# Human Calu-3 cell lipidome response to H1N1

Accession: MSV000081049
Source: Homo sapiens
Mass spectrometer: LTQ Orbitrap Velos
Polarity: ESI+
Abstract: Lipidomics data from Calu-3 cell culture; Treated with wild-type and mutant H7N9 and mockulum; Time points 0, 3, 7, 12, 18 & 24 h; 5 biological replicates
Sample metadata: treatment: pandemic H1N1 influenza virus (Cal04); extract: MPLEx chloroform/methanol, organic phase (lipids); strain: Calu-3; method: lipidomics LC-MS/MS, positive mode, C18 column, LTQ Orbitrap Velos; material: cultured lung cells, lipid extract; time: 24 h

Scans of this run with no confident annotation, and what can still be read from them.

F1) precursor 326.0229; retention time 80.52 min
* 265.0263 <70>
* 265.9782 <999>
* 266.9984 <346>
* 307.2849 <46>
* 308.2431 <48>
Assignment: Likely siloxane background ion.

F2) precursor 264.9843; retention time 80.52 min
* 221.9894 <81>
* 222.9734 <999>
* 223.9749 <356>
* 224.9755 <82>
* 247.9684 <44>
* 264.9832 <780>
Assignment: Likely inorganic or metal-containing ion.

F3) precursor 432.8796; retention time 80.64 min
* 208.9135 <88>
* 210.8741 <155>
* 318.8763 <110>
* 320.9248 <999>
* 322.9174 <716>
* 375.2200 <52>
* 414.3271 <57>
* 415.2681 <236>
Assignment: Likely inorganic or metal-containing ion. This scan alone may not settle the call.

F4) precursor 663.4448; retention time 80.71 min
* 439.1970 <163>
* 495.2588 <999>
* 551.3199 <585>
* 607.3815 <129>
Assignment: Precursor loses C4H8 to 607.3815. Ranked ion formulas (unconfirmed): C38H63O9+ 0.25. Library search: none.

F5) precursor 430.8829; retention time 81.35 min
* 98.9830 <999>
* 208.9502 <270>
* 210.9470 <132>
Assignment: Likely inorganic or metal-containing ion.

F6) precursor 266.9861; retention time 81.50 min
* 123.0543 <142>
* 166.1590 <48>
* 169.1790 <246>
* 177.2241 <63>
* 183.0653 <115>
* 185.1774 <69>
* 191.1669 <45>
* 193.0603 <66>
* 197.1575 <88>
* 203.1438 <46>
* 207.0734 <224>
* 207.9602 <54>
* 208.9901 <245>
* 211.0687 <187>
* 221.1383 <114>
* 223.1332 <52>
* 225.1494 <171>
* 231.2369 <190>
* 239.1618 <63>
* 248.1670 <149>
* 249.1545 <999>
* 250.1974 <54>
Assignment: Likely inorganic or metal-containing ion. This scan alone may not settle the call.

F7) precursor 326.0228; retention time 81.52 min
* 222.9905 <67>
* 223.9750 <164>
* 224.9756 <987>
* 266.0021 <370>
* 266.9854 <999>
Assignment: Likely inorganic or metal-containing ion.

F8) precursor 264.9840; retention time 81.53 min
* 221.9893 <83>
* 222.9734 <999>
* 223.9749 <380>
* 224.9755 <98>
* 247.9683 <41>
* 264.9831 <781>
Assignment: Likely inorganic or metal-containing ion.

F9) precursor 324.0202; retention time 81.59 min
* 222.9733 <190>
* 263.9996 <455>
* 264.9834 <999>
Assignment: Precursor loses C2H4O2 to 263.9996. Ranked ion formulas (unconfirmed): C9H10NO12+ 0.73; C10H14NO7S2+ 0.12. Top candidate: [M+H]+ of C9H9NO12. Under C9H10NO12+: peaks explained: 264.9834 C7H5O11+, 263.9996 C7H6NO10+, 222.9733 C5H3O10+. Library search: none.

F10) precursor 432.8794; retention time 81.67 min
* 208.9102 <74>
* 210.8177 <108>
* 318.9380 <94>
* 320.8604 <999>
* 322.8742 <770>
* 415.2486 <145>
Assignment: Likely inorganic or metal-containing ion. This scan alone may not settle the call.

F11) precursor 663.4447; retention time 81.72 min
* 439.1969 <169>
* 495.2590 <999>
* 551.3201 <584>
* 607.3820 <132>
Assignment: Precursor loses C4H8 to 607.3820. Ranked ion formulas (unconfirmed): C38H63O9+ 0.23. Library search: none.

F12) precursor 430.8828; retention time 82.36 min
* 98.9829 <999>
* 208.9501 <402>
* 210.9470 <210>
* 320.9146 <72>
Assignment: Likely inorganic or metal-containing ion.

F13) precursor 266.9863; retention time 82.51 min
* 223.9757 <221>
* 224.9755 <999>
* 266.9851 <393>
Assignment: Likely inorganic or metal-containing ion.

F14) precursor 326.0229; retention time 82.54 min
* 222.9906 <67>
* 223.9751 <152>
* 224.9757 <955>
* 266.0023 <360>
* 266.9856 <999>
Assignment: Likely inorganic or metal-containing ion.

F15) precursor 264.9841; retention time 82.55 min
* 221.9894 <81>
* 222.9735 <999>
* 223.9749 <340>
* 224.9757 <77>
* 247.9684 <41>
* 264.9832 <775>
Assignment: Likely inorganic or metal-containing ion.

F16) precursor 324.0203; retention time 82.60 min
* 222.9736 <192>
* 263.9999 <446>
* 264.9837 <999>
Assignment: Precursor loses C2H4O2 to 263.9999. Ranked ion formulas (unconfirmed): C10H14NO7S2+ 0.20. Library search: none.

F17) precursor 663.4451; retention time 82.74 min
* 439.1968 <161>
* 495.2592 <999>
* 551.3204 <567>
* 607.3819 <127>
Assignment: Precursor loses C4H8 to 607.3819. Ranked ion formulas (unconfirmed): C38H63O9+ 0.32. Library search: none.

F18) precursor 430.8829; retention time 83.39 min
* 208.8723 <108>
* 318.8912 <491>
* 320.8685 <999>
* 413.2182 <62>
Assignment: Likely inorganic or metal-containing ion. This scan alone may not settle the call.

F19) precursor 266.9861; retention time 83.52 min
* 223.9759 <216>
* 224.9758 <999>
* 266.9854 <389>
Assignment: Likely inorganic or metal-containing ion.

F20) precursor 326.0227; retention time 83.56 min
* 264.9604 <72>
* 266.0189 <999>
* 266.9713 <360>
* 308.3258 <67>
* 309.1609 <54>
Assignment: Likely inorganic or metal-containing ion. This scan alone may not settle the call.

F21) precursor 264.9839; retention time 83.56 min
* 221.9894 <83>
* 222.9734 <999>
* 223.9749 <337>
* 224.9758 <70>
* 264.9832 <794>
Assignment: Likely inorganic or metal-containing ion.

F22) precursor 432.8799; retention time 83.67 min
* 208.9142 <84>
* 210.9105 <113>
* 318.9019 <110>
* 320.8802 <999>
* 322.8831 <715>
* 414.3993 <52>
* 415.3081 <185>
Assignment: Likely inorganic or metal-containing ion. This scan alone may not settle the call.
